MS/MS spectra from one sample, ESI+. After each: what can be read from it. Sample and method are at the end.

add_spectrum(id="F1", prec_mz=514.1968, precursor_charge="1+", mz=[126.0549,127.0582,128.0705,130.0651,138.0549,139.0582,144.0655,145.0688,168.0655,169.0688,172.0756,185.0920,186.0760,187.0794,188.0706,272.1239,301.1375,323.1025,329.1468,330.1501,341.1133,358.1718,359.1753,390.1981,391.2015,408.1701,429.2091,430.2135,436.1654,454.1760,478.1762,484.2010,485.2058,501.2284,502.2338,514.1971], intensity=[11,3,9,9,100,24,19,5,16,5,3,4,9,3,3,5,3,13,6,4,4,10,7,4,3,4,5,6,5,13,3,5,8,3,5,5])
Neutral losses: C2H4O2 to 454.1760. Small ions: 144.0655 C6H10NO3+, 130.0651 C9H8N+. Candidate ion formulas, none certain: C29H28N3O6+ (score 0.45, explains 86%). RT = 4.7 min

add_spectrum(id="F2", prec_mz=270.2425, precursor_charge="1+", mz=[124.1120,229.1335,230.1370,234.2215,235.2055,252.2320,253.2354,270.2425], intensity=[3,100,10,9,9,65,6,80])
Tentative composition C16H32NO2+. RT = 4.8 min

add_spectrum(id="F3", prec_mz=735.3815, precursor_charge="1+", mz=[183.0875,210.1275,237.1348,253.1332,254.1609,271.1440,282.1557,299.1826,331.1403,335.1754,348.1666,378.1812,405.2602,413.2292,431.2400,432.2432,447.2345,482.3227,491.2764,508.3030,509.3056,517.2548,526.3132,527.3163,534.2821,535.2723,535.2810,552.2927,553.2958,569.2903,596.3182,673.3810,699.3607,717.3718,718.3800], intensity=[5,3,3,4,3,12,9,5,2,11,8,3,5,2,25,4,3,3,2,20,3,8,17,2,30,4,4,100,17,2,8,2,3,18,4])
Neutral losses: H2O to 717.3718. Candidate ion formulas, none certain: C36H55N4O12+ (score 0.28, explains 97%). RT = 4.8 min

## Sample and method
Species: Streptomyces sp.
Acquired on: Q Exactive
Study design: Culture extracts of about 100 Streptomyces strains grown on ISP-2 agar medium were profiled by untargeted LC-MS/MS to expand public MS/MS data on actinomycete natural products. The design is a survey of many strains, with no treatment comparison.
Run details: method: C18 reversed phase, positive mode DDA, Q Exactive; material: culture extract; time: 14 days; medium: ISP-2 agar; extract: methanol
Title: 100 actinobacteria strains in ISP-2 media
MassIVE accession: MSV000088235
